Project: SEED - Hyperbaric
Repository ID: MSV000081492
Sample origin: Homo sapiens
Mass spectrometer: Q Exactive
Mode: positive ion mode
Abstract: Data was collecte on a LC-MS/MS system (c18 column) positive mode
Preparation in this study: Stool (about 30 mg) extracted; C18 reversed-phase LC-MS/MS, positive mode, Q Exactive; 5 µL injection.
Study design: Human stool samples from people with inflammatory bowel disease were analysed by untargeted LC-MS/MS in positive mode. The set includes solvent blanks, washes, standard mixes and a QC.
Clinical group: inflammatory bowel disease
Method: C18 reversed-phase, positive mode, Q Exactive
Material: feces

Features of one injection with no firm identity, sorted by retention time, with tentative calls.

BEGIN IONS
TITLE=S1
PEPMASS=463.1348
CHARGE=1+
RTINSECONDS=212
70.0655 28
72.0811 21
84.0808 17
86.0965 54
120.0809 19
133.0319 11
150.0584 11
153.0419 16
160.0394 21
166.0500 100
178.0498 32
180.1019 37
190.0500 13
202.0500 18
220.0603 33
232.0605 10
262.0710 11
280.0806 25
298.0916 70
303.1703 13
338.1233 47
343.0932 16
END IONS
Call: Tentative formulas, best first: C21H23N2O10+ (97% of fragment height); C22H27N2O5S2+ (100% of fragment height). Top candidate: [M+H]+ of C21H22N2O10. Under C21H23N2O10+: fragments: 343.0932 C17H15N2O6+, 338.1233 C16H20NO7+, 298.0916 C13H16NO7+, 280.0806 C13H14NO6+, 262.0710 C13H12NO5+, 232.0605 C12H10NO4+, 220.0603 C11H10NO4+, 202.0500 C11H8NO3+, 190.0500 C10H8NO3+, 180.1019 C10H14NO2+, 178.0498 C9H8NO3+, 166.0500 C8H8NO3+, 160.0394 C9H6NO2+, 120.0809 C8H10N+, 86.0965 C5H12N+, 84.0808 C5H10N+, 72.0811 C4H10N+, 70.0655 C4H8N+. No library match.

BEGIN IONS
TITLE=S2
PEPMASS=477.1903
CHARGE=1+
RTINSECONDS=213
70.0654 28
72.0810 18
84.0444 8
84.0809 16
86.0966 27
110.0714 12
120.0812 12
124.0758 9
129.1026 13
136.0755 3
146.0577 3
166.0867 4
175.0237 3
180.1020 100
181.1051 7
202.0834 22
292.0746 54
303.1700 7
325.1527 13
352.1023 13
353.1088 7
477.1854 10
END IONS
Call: Fragments with one fitting formula: 129.1026 C6H13N2O+, 124.0758 C7H10NO+, 120.0812 C8H10N+, 86.0966 C5H12N+, 84.0809 C5H10N+, 84.0444 C4H6NO+, 72.0810 C4H10N+, 70.0654 C4H8N+. No formula scored well. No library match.

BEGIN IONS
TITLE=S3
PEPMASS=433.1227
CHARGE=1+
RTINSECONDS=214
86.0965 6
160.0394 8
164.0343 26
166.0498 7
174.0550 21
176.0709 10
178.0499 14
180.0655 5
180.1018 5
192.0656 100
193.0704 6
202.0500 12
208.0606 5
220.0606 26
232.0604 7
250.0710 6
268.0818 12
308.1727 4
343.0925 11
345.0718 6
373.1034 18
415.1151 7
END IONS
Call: Losses from the precursor: C2H4O2 to 373.1034. Fragments with one fitting formula: 86.0965 C5H12N+. Tentative formulas, best first: C20H21N2O9+ (100% of fragment height). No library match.

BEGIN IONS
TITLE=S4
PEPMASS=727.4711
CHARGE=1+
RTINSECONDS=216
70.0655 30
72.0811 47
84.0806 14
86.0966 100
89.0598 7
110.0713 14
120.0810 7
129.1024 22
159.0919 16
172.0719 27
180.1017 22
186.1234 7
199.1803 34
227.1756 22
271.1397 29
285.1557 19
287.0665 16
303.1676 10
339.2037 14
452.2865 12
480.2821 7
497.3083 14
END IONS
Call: Fragments with one fitting formula: 159.0919 C10H11N2+, 129.1024 C6H13N2O+, 120.0810 C8H10N+, 110.0713 C5H8N3+, 89.0598 C4H9O2+, 86.0966 C5H12N+, 84.0806 C5H10N+, 72.0811 C4H10N+, 70.0655 C4H8N+. No formula scored well. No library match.

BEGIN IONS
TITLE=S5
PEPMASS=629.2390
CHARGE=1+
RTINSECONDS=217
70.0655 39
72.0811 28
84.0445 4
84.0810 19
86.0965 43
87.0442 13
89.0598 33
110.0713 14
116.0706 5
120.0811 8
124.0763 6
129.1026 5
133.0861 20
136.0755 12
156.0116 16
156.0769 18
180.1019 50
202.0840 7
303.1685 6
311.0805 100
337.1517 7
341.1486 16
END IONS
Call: Fragments with one fitting formula: 133.0861 C6H13O3+, 124.0763 C7H10NO+, 120.0811 C8H10N+, 110.0713 C5H8N3+, 89.0598 C4H9O2+, 87.0442 C4H7O2+, 86.0965 C5H12N+, 84.0810 C5H10N+, 72.0811 C4H10N+, 70.0655 C4H8N+. No formula scored well. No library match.

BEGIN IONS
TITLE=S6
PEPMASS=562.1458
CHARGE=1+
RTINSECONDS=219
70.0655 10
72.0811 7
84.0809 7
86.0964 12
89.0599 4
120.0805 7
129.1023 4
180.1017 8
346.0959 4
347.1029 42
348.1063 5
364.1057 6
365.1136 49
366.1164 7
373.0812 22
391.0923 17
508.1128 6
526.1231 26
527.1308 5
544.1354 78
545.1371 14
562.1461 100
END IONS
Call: Losses from the precursor: H2O to 544.1354, 2 H2O to 526.1231. Fragments with one fitting formula: 129.1023 C6H13N2O+, 120.0805 C8H10N+, 89.0599 C4H9O2+, 86.0964 C5H12N+, 84.0809 C5H10N+, 72.0811 C4H10N+, 70.0655 C4H8N+. Tentative formulas, best first: C28H24N3O10+ (95% of fragment height). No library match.

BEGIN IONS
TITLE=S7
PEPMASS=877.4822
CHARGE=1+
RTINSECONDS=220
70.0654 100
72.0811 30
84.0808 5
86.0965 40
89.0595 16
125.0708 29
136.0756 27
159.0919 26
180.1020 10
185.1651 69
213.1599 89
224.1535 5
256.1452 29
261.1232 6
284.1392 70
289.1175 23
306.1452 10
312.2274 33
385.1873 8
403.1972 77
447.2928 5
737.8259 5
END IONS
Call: [M+H]+ of C45H64N8O10; probably Spinorphin, CC(C)CC(N)C(=O)NC(C(=O)NC(C(=O)NC(Cc1ccc(O)cc1)C(=O)N1CCCC1C(=O)NC(Cc1c[nH]c2ccccc12)C(=O)NC(C(=O)O)C(C)O)C(C)C)C(C)C or a near isomer. Class: Polypeptides.
Chance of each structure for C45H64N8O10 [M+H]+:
Spinorphin, CC(C)CC(N)C(=O)NC(C(=O)NC(C(=O)NC(Cc1ccc(O)cc1)C(=O)N1CCCC1C(=O)NC(Cc1c[nH]c2ccccc12)C(=O)NC(C(=O)O)C(C)O)C(C)C)C(C)C: 71%
none of these: 29%
Peak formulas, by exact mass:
70.0654 C4H8N+
72.0811 C4H10N+
84.0808 C5H10N+
86.0965 C5H12N+
125.0708 C6H9N2O+
136.0756 C8H10NO+
159.0919 C10H11N2+
180.1020 C10H14NO2+
185.1651 C10H21N2O+
213.1599 C11H21N2O2+
256.1452 C15H18N3O+
261.1232 C14H17N2O3+
284.1392 C16H18N3O2+
289.1175 C15H17N2O4+
312.2274 C16H30N3O3+
447.2928 C19H39N6O6+

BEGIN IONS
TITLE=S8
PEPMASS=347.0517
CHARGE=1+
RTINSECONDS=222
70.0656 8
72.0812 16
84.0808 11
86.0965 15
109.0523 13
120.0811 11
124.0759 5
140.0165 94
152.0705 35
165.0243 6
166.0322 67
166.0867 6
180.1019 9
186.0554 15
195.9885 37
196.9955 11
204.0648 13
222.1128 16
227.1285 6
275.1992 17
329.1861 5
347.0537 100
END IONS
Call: Best ion formula, uncertain: C16H15N2O3S2+.
Peak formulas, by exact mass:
70.0656 C4H8N+
109.0523 C6H7NO+•
120.0811 C8H10N+
124.0759 C7H10NO+
140.0165 C6H6NOS+
152.0705 C8H10NO2+
166.0322 C8H8NOS+
186.0554 C11H8NO2+
195.9885 C8H6NOS2+
196.9955 C8H7NOS2+•
204.0648 C11H10NO3+
347.0537 precursor

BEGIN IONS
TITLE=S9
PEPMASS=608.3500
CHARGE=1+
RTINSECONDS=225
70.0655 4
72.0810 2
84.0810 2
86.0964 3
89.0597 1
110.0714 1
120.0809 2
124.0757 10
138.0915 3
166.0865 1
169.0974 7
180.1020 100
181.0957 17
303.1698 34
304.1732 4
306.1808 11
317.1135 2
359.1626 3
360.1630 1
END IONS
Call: Fragments with one fitting formula: 169.0974 C8H13N2O2+, 124.0757 C7H10NO+. No formula scored well. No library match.

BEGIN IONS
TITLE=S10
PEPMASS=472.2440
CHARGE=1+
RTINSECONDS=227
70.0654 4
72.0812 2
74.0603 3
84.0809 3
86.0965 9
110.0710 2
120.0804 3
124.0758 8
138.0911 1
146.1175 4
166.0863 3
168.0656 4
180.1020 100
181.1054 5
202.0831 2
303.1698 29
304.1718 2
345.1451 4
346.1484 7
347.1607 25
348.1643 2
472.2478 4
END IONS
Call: Best ion formula, uncertain: C25H34N3O6+. The call may need more than this one scan.
Chance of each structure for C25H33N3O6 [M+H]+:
O=C(C=Cc1ccc(O)c(O)c1)NCCCCNCCCNC(=O)CCc1ccc(O)c(O)c1: 12%
NCCCCN(CCCNC(=O)CCc1ccc(O)c(O)c1)C(=O)C=Cc1ccc(O)c(O)c1 (in silico): 3%
none of these: 85%
Peak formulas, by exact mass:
86.0965 C5H12N+
124.0758 C7H10NO+
168.0656 C8H10NO3+
180.1020 C10H14NO2+
303.1698 C17H23N2O3+
345.1451 C18H21N2O5+
347.1607 C18H23N2O5+
472.2478 precursor

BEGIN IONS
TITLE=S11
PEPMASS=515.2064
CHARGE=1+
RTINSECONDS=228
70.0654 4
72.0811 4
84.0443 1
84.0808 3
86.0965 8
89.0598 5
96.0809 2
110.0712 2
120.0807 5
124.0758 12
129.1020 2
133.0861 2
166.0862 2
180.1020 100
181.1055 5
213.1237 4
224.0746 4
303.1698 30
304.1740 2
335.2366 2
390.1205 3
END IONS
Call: Fragments with one fitting formula: 124.0758 C7H10NO+, 120.0807 C8H10N+, 89.0598 C4H9O2+, 86.0965 C5H12N+. Tentative formulas, best first: C23H35N2O9S+ (94% of fragment height). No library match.

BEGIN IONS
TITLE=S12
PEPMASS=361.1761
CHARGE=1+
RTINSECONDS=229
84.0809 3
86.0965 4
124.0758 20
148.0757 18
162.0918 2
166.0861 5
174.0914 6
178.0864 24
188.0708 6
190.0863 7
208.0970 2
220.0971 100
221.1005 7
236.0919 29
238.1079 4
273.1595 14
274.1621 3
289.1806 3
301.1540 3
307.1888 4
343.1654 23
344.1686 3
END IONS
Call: Ion C19H25N2O5+, likely [M+H]+ of C19H24N2O5; structure open.
Peak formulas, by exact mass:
124.0758 C7H10NO+
148.0757 C9H10NO+
166.0861 C9H12NO2+
174.0914 C11H12NO+
178.0864 C10H12NO2+
188.0708 C11H10NO2+
190.0863 C11H12NO2+
220.0971 C12H14NO3+
236.0919 C12H14NO4+
238.1079 C12H16NO4+
273.1595 C16H21N2O2+ (loss of C3H4O3)
343.1654 C19H23N2O4+ (loss of H2O)

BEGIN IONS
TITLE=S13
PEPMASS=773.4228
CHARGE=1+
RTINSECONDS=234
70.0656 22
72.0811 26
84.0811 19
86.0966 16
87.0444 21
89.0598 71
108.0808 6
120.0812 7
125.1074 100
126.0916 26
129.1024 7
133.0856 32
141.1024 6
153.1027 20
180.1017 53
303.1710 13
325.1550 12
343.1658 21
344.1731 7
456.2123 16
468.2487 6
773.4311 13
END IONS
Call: Fragments with one fitting formula: 153.1027 C8H13N2O+, 141.1024 C7H13N2O+, 129.1024 C6H13N2O+, 126.0916 C7H12NO+, 125.1074 C7H13N2+, 120.0812 C8H10N+, 108.0808 C7H10N+, 89.0598 C4H9O2+, 87.0444 C4H7O2+, 86.0966 C5H12N+, 84.0811 C5H10N+, 72.0811 C4H10N+, 70.0656 C4H8N+. No formula scored well. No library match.

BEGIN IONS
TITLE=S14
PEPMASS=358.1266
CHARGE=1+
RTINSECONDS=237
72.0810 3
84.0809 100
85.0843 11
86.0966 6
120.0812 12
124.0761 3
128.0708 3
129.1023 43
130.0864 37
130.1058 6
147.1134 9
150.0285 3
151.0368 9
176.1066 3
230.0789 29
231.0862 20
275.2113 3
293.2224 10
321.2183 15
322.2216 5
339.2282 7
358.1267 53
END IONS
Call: Best ion formula, uncertain: C17H21NNaO6+. This ion alone may not settle the call.
Peak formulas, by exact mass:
84.0809 C5H10N+
86.0966 C5H12N+
120.0812 C8H10N+
130.0864 C6H12NO2+
151.0368 C6H8NaO3+
230.0789 C11H13NNaO3+
231.0862 C10H15O6+
358.1267 precursor

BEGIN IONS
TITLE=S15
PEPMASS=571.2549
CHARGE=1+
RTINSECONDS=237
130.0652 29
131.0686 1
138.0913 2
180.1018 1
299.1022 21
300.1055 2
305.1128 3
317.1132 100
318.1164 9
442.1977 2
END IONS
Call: Ion C32H35N4O6+, likely [M+H]+ of C32H34N4O6; structure open.
Peak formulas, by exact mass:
130.0652 C9H8N+
299.1022 C16H15N2O4+
317.1132 C16H17N2O5+
